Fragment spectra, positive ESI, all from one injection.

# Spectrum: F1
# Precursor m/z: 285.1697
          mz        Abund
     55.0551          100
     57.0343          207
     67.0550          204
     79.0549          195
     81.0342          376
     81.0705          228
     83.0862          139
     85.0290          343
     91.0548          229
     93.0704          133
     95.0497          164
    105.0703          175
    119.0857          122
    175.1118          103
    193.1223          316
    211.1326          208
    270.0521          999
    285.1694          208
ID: Ion C15H25O5+, likely [M+H]+ of C15H24O5; structure open. Energy setting: 27.5.
Ranked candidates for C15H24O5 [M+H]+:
- O=C(CCCCCCCc1ccco1)OCC(O)CO (in silico) (0.11)
- CCC=CCC1C(=O)CCC1CC(=O)OCC(O)CO (0.10)
- not listed (0.79)
Fragment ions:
- 55.0551 C4H7+
- 57.0343 C3H5O+
- 67.0550 C5H7+
- 79.0549 C6H7+
- 81.0342 C5H5O+
- 81.0705 C6H9+
- 83.0862 C6H11+
- 85.0290 C4H5O2+
- 91.0548 C7H7+
- 93.0704 C7H9+
- 95.0497 C6H7O+
- 105.0703 C8H9+
- 119.0857 C9H11+
- 175.1118 C12H15O+
- 193.1223 C12H17O2+ (loss of C3H8O3)
- 211.1326 C12H19O3+ (loss of C3H6O2)
- 285.1694 C15H25O5+ precursor

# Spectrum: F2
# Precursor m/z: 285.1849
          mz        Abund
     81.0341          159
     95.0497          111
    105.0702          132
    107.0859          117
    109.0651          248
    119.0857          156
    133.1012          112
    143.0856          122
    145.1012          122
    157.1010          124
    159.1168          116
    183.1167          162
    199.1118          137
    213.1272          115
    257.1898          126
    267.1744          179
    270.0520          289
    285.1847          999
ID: Composition C19H25O2+; not identified further. Energy setting: 27.5.
Fragment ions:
- 81.0341 C5H5O+
- 95.0497 C6H7O+
- 105.0702 C8H9+
- 107.0859 C8H11+
- 109.0651 C7H9O+
- 119.0857 C9H11+
- 133.1012 C10H13+
- 143.0856 C11H11+
- 145.1012 C11H13+
- 157.1010 C12H13+
- 159.1168 C12H15+
- 183.1167 C14H15+
- 199.1118 C14H15O+ (loss of C5H10O)
- 213.1272 C15H17O+ (loss of C4H8O)
- 257.1898 C18H25O+ (loss of CO)
- 267.1744 C19H23O+ (loss of H2O)
- 285.1847 C19H25O2+ precursor

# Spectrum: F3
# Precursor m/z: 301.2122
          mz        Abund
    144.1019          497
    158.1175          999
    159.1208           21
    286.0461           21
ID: Ion formula probably C15H29N2O4+. Energy setting: 27.5.
Fragment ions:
- 144.1019 C7H14NO2+
- 158.1175 C8H16NO2+

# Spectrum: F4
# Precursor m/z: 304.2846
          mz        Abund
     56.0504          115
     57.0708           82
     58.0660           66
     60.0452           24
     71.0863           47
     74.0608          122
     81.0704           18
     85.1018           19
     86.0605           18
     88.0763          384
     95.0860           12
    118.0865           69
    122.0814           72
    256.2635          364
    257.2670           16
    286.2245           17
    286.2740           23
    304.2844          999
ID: Tentatively N,N-bis(2-hydroxyethyl)tridecan-1-amine oxide, CCCCCCCCCCCCC[N+]([O-])(CCO)CCO or a related isomer (C17H37NO3, [M+H]+). Likely class: Organonitrogen compounds. Energy setting: 27.5.
Ranked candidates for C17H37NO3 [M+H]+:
- N,N-bis(2-hydroxyethyl)tridecan-1-amine oxide, CCCCCCCCCCCCC[N+]([O-])(CCO)CCO (0.55)
- not listed (0.45)
Fragment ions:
- 56.0504 C3H6N+
- 57.0708 C4H9+
- 58.0660 C3H8N+
- 60.0452 C2H6NO+
- 71.0863 C5H11+
- 74.0608 C3H8NO+
- 81.0704 C6H9+
- 85.1018 C6H13+
- 86.0605 C4H8NO+
- 88.0763 C4H10NO+
- 118.0865 C5H12NO2+
- 122.0814 C4H12NO3+
- 256.2635 C16H34NO+ (loss of CH4O2)
- 286.2740 C17H36NO2+ (loss of H2O)
- 304.2844 C17H38NO3+ precursor

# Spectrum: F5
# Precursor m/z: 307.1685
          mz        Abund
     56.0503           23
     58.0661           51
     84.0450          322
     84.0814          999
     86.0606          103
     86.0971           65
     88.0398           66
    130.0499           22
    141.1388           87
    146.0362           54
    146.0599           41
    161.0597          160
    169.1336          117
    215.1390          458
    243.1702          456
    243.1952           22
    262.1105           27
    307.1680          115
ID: Ranked ion formulas (unconfirmed): C13H27N2O4S+ 0.55. If right, neutral C13H26N2O4S, [M+H]+. Assuming C13H27N2O4S+: main product ions: 243.1702 C12H23N2O3+, 215.1390 C10H19N2O3+, 169.1336 C9H17N2O+, 161.0597 C10H9O2+, 146.0599 C9H8NO+, 141.1388 C8H17N2+, 88.0398 C3H6NO2+, 86.0971 C5H12N+, 86.0606 C4H8NO+, 84.0814 C5H10N+, 84.0450 C4H6NO+, 58.0661 C3H8N+. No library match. Energy setting: 27.5.

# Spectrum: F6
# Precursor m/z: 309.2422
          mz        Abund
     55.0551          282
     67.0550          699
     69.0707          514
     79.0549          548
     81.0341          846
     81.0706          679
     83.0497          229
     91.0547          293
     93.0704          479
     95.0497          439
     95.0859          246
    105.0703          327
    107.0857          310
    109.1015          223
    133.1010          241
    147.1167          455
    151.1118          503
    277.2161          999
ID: Likely the lipid FA 18:3;O methyl ester (C19H32O3, [M+H]+). Energy setting: 27.5.
Fragment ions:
- 55.0551 C4H7+
- 67.0550 C5H7+
- 69.0707 C5H9+
- 79.0549 C6H7+
- 81.0341 C5H5O+
- 81.0706 C6H9+
- 83.0497 C5H7O+
- 91.0547 C7H7+
- 93.0704 C7H9+
- 95.0497 C6H7O+
- 95.0859 C7H11+
- 105.0703 C8H9+
- 107.0857 C8H11+
- 109.1015 C8H13+
- 133.1010 C10H13+
- 147.1167 C11H15+
- 151.1118 C10H15O+
- 277.2161 C18H29O2+ (loss of CH4O)

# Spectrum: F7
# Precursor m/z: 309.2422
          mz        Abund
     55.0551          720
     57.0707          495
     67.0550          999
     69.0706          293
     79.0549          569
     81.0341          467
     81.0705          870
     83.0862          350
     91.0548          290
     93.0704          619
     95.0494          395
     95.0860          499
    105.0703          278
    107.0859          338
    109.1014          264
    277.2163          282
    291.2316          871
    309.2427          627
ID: A weak lead: FA 18:3;O methyl ester, C19H32O3, [M+H]+. Energy setting: 27.5.
Fragment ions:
- 55.0551 C4H7+
- 57.0707 C4H9+
- 67.0550 C5H7+
- 69.0706 C5H9+
- 79.0549 C6H7+
- 81.0341 C5H5O+
- 81.0705 C6H9+
- 83.0862 C6H11+
- 91.0548 C7H7+
- 93.0704 C7H9+
- 95.0494 C6H7O+
- 95.0860 C7H11+
- 105.0703 C8H9+
- 107.0859 C8H11+
- 109.1014 C8H13+
- 277.2163 C18H29O2+ (loss of CH4O)
- 291.2316 C19H31O2+ (loss of H2O)
- 309.2427 C19H33O3+ precursor

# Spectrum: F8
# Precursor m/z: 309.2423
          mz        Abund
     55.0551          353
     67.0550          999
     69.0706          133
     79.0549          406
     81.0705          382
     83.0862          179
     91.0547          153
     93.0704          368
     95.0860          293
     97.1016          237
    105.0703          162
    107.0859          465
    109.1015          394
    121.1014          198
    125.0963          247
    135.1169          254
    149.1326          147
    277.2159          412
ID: A weak lead: FA 18:3;O methyl ester, C19H32O3, [M+H]+. Energy setting: 27.5.
Fragment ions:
- 55.0551 C4H7+
- 67.0550 C5H7+
- 69.0706 C5H9+
- 79.0549 C6H7+
- 81.0705 C6H9+
- 83.0862 C6H11+
- 91.0547 C7H7+
- 93.0704 C7H9+
- 95.0860 C7H11+
- 97.1016 C7H13+
- 105.0703 C8H9+
- 107.0859 C8H11+
- 109.1015 C8H13+
- 121.1014 C9H13+
- 125.0963 C8H13O+
- 135.1169 C10H15+
- 149.1326 C11H17+
- 277.2159 C18H29O2+ (loss of CH4O)

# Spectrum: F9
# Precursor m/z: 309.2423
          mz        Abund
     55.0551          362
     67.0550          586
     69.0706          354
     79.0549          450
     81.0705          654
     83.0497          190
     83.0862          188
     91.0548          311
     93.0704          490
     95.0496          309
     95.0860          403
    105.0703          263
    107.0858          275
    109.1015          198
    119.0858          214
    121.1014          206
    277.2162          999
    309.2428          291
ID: A weak lead: FA 18:3;O methyl ester, C19H32O3, [M+H]+. Energy setting: 27.5.
Fragment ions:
- 55.0551 C4H7+
- 67.0550 C5H7+
- 69.0706 C5H9+
- 79.0549 C6H7+
- 81.0705 C6H9+
- 83.0497 C5H7O+
- 83.0862 C6H11+
- 91.0548 C7H7+
- 93.0704 C7H9+
- 95.0496 C6H7O+
- 95.0860 C7H11+
- 105.0703 C8H9+
- 107.0858 C8H11+
- 109.1015 C8H13+
- 119.0858 C9H11+
- 121.1014 C9H13+
- 277.2162 C18H29O2+ (loss of CH4O)
- 309.2428 C19H33O3+ precursor

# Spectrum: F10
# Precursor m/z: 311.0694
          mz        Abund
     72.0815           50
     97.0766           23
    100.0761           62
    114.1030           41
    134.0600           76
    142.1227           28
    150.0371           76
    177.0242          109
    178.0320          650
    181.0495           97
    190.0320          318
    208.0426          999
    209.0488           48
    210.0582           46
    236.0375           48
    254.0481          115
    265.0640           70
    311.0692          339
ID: Ranked ion formulas (unconfirmed): C13H15N2O5S+ 0.88. If right, neutral C13H14N2O5S, [M+H]+. Assuming C13H15N2O5S+: assigned ions: 265.0640 C12H13N2O3S+, 254.0481 C11H12NO4S+, 236.0375 C11H10NO3S+, 210.0582 C10H12NO2S+, 208.0426 C10H10NO2S+, 190.0320 C10H8NOS+, 181.0495 C9H9O4+, 178.0320 C9H8NOS+, 150.0371 C8H8NS+, 134.0600 C8H8NO+, 100.0761 C5H10NO+, 72.0815 C4H10N+. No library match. Energy setting: 27.5.

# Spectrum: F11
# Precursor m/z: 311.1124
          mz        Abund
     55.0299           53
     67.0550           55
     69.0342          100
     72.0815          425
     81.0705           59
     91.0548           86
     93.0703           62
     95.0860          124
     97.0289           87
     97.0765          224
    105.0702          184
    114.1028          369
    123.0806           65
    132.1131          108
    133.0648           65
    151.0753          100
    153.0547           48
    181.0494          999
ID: Ion C15H19O7+, likely [M+H]+ of C15H18O7; structure open. Energy setting: 27.5.
Fragment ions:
- 67.0550 C5H7+
- 69.0342 C4H5O+
- 81.0705 C6H9+
- 91.0548 C7H7+
- 93.0703 C7H9+
- 95.0860 C7H11+
- 97.0289 C5H5O2+
- 105.0702 C8H9+
- 123.0806 C8H11O+
- 133.0648 C9H9O+
- 151.0753 C9H11O2+
- 153.0547 C8H9O3+
- 181.0494 C9H9O4+

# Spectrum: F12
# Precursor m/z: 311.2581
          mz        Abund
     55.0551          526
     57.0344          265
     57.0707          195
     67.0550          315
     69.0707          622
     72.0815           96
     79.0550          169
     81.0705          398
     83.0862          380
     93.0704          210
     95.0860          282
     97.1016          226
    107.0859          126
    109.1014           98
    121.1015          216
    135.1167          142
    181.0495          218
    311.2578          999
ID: A weak lead: MG 16:1, C19H36O4, [M+H-H2O]+. Energy setting: 27.5.
Fragment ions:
- 55.0551 C4H7+
- 57.0344 C3H5O+
- 57.0707 C4H9+
- 67.0550 C5H7+
- 69.0707 C5H9+
- 79.0550 C6H7+
- 81.0705 C6H9+
- 83.0862 C6H11+
- 93.0704 C7H9+
- 95.0860 C7H11+
- 97.1016 C7H13+
- 107.0859 C8H11+
- 109.1014 C8H13+
- 121.1015 C9H13+
- 135.1167 C10H15+
- 311.2578 C19H35O3+ precursor

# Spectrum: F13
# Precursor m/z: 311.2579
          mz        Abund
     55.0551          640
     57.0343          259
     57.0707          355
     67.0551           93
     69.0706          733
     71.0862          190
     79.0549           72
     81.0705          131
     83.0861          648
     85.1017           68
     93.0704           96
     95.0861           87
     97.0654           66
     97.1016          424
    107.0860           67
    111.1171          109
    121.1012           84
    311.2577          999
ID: A weak lead: MG 16:1, C19H36O4, [M+H-H2O]+. Energy setting: 27.5.
Fragment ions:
- 55.0551 C4H7+
- 57.0343 C3H5O+
- 57.0707 C4H9+
- 67.0551 C5H7+
- 69.0706 C5H9+
- 71.0862 C5H11+
- 79.0549 C6H7+
- 81.0705 C6H9+
- 83.0861 C6H11+
- 85.1017 C6H13+
- 93.0704 C7H9+
- 95.0861 C7H11+
- 97.0654 C6H9O+
- 97.1016 C7H13+
- 107.0860 C8H11+
- 111.1171 C8H15+
- 121.1012 C9H13+
- 311.2577 C19H35O3+ precursor

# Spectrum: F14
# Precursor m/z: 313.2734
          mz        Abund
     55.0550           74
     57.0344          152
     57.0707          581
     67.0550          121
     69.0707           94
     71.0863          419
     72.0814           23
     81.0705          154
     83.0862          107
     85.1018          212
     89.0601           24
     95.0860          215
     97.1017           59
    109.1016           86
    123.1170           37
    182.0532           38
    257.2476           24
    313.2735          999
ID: Likely the lipid MG 16:0 (C19H38O4, [M+H-H2O]+). Energy setting: 27.5.
Fragment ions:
- 55.0550 C4H7+
- 57.0344 C3H5O+
- 57.0707 C4H9+
- 67.0550 C5H7+
- 69.0707 C5H9+
- 71.0863 C5H11+
- 81.0705 C6H9+
- 83.0862 C6H11+
- 85.1018 C6H13+
- 95.0860 C7H11+
- 97.1017 C7H13+
- 109.1016 C8H13+
- 123.1170 C9H15+
- 257.2476 C16H33O2+ (loss of C3H4O)
- 313.2735 C19H37O3+ precursor

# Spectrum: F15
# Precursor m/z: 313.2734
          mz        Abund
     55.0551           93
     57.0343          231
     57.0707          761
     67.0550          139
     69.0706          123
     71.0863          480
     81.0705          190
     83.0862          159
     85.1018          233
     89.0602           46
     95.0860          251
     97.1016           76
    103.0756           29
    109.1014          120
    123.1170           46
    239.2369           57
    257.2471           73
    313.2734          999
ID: Likely the lipid MG 16:0 (C19H38O4, [M+H-H2O]+). Energy setting: 27.5.
Fragment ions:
- 55.0551 C4H7+
- 57.0343 C3H5O+
- 57.0707 C4H9+
- 67.0550 C5H7+
- 69.0706 C5H9+
- 71.0863 C5H11+
- 81.0705 C6H9+
- 83.0862 C6H11+
- 85.1018 C6H13+
- 95.0860 C7H11+
- 97.1016 C7H13+
- 109.1014 C8H13+
- 123.1170 C9H15+
- 239.2369 C16H31O+ (loss of C3H6O2)
- 257.2471 C16H33O2+ (loss of C3H4O)
- 313.2734 C19H37O3+ precursor

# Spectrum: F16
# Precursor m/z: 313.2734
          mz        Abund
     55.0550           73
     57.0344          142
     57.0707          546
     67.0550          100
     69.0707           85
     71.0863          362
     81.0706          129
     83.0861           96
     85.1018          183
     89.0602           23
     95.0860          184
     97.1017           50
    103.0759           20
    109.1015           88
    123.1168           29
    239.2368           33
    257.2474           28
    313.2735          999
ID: Likely the lipid MG 16:0 (C19H38O4, [M+H-H2O]+). Energy setting: 27.5.
Fragment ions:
- 55.0550 C4H7+
- 57.0344 C3H5O+
- 57.0707 C4H9+
- 67.0550 C5H7+
- 69.0707 C5H9+
- 71.0863 C5H11+
- 81.0706 C6H9+
- 83.0861 C6H11+
- 85.1018 C6H13+
- 95.0860 C7H11+
- 97.1017 C7H13+
- 109.1015 C8H13+
- 123.1168 C9H15+
- 239.2368 C16H31O+ (loss of C3H6O2)
- 257.2474 C16H33O2+ (loss of C3H4O)
- 313.2735 C19H37O3+ precursor

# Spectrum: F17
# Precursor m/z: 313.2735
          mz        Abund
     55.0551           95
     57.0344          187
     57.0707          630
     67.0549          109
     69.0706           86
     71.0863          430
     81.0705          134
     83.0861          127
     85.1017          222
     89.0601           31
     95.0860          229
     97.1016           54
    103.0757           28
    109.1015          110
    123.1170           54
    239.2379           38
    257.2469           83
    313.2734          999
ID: Likely the lipid MG 16:0 (C19H38O4, [M+H-H2O]+). Energy setting: 27.5.
Fragment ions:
- 55.0551 C4H7+
- 57.0344 C3H5O+
- 57.0707 C4H9+
- 67.0549 C5H7+
- 69.0706 C5H9+
- 71.0863 C5H11+
- 81.0705 C6H9+
- 83.0861 C6H11+
- 85.1017 C6H13+
- 95.0860 C7H11+
- 97.1016 C7H13+
- 103.0757 C5H11O2+
- 109.1015 C8H13+
- 123.1170 C9H15+
- 239.2379 C16H31O+ (loss of C3H6O2)
- 313.2734 C19H37O3+ precursor

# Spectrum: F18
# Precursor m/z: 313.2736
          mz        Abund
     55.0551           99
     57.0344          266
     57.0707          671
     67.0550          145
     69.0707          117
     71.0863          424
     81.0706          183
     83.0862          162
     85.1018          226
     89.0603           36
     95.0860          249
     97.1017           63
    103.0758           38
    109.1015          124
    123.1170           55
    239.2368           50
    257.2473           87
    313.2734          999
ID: Likely the lipid MG 16:0 (C19H38O4, [M+H-H2O]+). Energy setting: 27.5.
Fragment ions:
- 55.0551 C4H7+
- 57.0344 C3H5O+
- 57.0707 C4H9+
- 67.0550 C5H7+
- 69.0707 C5H9+
- 71.0863 C5H11+
- 81.0706 C6H9+
- 83.0862 C6H11+
- 85.1018 C6H13+
- 95.0860 C7H11+
- 97.1017 C7H13+
- 103.0758 C5H11O2+
- 109.1015 C8H13+
- 123.1170 C9H15+
- 239.2368 C16H31O+ (loss of C3H6O2)
- 257.2473 C16H33O2+ (loss of C3H4O)
- 313.2734 C19H37O3+ precursor

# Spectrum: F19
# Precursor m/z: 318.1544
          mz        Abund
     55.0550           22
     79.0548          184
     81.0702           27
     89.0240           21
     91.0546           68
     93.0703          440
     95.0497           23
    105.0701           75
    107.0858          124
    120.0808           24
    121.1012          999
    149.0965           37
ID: Ranked ion formulas (unconfirmed): C14H24NO7+ 0.83. If right, neutral C14H20O7, [M+NH4]+. Assuming C14H24NO7+: peaks explained: 121.1012 C9H13+, 107.0858 C8H11+, 105.0701 C8H9+, 93.0703 C7H9+, 91.0546 C7H7+, 79.0548 C6H7+. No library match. Energy setting: 27.5.

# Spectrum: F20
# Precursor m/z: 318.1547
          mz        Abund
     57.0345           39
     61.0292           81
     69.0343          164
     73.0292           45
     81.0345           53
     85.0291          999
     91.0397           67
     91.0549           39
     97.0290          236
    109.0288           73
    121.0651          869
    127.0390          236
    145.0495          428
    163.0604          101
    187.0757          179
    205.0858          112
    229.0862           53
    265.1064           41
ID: Tentatively Salidroside, OCC1OC(OCCc2ccc(O)cc2)C(O)C(O)C1O or a related isomer (C14H20O7, [M+NH4]+). Likely class: Organooxygen compounds. Energy setting: 27.5.
Ranked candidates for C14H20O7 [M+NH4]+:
- Salidroside, OCC1OC(OCCc2ccc(O)cc2)C(O)C(O)C1O (0.69)
- OCCc1ccc(OC2OC(CO)C(O)C(O)C2O)cc1 (0.09)
- not listed (0.22)
Fragment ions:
- 61.0292 C2H5O2+
- 69.0343 C4H5O+
- 73.0292 C3H5O2+
- 81.0345 C5H5O+
- 85.0291 C4H5O2+
- 91.0397 C3H7O3+
- 97.0290 C5H5O2+
- 109.0288 C6H5O2+
- 121.0651 C8H9O+
- 127.0390 C6H7O3+
- 145.0495 C6H9O4+
- 163.0604 C6H11O5+
- 187.0757 C12H11O2+
- 205.0858 C12H13O3+
- 229.0862 C14H13O3+ (loss of H11NO4)

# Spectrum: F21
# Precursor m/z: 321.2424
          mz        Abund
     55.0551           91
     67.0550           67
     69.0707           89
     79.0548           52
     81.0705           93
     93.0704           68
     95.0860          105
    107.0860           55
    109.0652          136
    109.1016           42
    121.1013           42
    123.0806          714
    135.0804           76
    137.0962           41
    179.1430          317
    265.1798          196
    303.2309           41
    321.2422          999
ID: A weak lead: FA 20:4;O, C20H32O3, [M+H]+. Energy setting: 27.5.
Fragment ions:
- 55.0551 C4H7+
- 67.0550 C5H7+
- 69.0707 C5H9+
- 79.0548 C6H7+
- 81.0705 C6H9+
- 93.0704 C7H9+
- 95.0860 C7H11+
- 107.0860 C8H11+
- 109.0652 C7H9O+
- 109.1016 C8H13+
- 121.1013 C9H13+
- 123.0806 C8H11O+
- 135.0804 C9H11O+
- 137.0962 C9H13O+
- 179.1430 C12H19O+
- 265.1798 C16H25O3+ (loss of C4H8)
- 321.2422 C20H33O3+ precursor

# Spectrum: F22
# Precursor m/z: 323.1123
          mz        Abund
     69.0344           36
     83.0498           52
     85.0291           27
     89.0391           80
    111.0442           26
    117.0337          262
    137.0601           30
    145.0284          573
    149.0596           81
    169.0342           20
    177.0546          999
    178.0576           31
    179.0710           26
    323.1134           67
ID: Tentatively COc1cc(C=CC(=O)OC2C(C)OC(O)C(O)C2O)ccc1O or a related isomer (C16H20O8, [M+H-H2O]+). Likely class: Cinnamic acids and derivatives. Energy setting: 27.5.
Ranked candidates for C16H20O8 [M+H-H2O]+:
- COc1cc(C=CC(=O)OC2C(C)OC(O)C(O)C2O)ccc1O (0.40)
- COc1cc(C=CC(=O)OC2C(O)C(C)OC(O)C2O)ccc1O (0.06)
- COc1cc(C=CC(=O)OC2C(O)OC(C)C(O)C2O)ccc1O (0.06)
- not listed (0.48)
Fragment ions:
- 83.0498 C5H7O+
- 89.0391 C7H5+
- 117.0337 C8H5O+
- 145.0284 C9H5O2+
- 149.0596 C9H9O2+
- 177.0546 C10H9O3+
- 323.1134 C16H19O7+ precursor

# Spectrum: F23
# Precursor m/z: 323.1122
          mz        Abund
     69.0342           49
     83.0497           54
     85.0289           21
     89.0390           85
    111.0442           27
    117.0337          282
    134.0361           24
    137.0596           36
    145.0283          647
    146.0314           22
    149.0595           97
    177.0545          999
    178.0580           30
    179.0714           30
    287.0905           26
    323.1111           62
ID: Tentatively COc1cc(C=CC(=O)OC2C(C)OC(O)C(O)C2O)ccc1O or a related isomer (C16H20O8, [M+H-H2O]+). Likely class: Cinnamic acids and derivatives. Energy setting: 27.5.
Ranked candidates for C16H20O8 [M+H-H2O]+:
- COc1cc(C=CC(=O)OC2C(C)OC(O)C(O)C2O)ccc1O (0.40)
- COc1cc(C=CC(=O)OC2C(O)C(C)OC(O)C2O)ccc1O (0.06)
- COc1cc(C=CC(=O)OC2C(O)OC(C)C(O)C2O)ccc1O (0.06)
- not listed (0.48)
Fragment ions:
- 69.0342 C4H5O+
- 83.0497 C5H7O+
- 89.0390 C7H5+
- 117.0337 C8H5O+
- 145.0283 C9H5O2+
- 149.0595 C9H9O2+
- 177.0545 C10H9O3+
- 323.1111 C16H19O7+ precursor

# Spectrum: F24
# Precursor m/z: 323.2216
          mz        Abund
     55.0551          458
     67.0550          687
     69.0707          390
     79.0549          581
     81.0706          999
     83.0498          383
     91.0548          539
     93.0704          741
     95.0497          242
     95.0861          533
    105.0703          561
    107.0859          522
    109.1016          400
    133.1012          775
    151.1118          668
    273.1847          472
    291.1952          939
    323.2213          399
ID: A weak lead: FA 18:4;O2 methyl ester, C19H30O4, [M+H]+. Energy setting: 27.5.
Fragment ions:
- 55.0551 C4H7+
- 67.0550 C5H7+
- 69.0707 C5H9+
- 79.0549 C6H7+
- 81.0706 C6H9+
- 83.0498 C5H7O+
- 91.0548 C7H7+
- 93.0704 C7H9+
- 95.0497 C6H7O+
- 95.0861 C7H11+
- 105.0703 C8H9+
- 107.0859 C8H11+
- 109.1016 C8H13+
- 133.1012 C10H13+
- 151.1118 C10H15O+
- 273.1847 C18H25O2+ (loss of CH6O2)
- 291.1952 C18H27O3+ (loss of CH4O)
- 323.2213 C19H31O4+ precursor

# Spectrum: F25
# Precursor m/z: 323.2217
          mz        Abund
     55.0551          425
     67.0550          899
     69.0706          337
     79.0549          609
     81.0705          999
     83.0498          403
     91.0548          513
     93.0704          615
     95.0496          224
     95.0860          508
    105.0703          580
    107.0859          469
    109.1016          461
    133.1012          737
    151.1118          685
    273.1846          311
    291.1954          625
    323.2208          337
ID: A weak lead: FA 18:4;O2 methyl ester, C19H30O4, [M+H]+. Energy setting: 27.5.
Fragment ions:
- 55.0551 C4H7+
- 67.0550 C5H7+
- 69.0706 C5H9+
- 79.0549 C6H7+
- 81.0705 C6H9+
- 83.0498 C5H7O+
- 91.0548 C7H7+
- 93.0704 C7H9+
- 95.0496 C6H7O+
- 95.0860 C7H11+
- 105.0703 C8H9+
- 107.0859 C8H11+
- 109.1016 C8H13+
- 133.1012 C10H13+
- 151.1118 C10H15O+
- 273.1846 C18H25O2+ (loss of CH6O2)
- 291.1954 C18H27O3+ (loss of CH4O)
- 323.2208 C19H31O4+ precursor

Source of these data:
Species named by the depositors: Leonurus japonicus
MS platform: Q Exactive
Data set: Reference metabolome of Leonurus japonicus, several tissues, redundant spectra removed
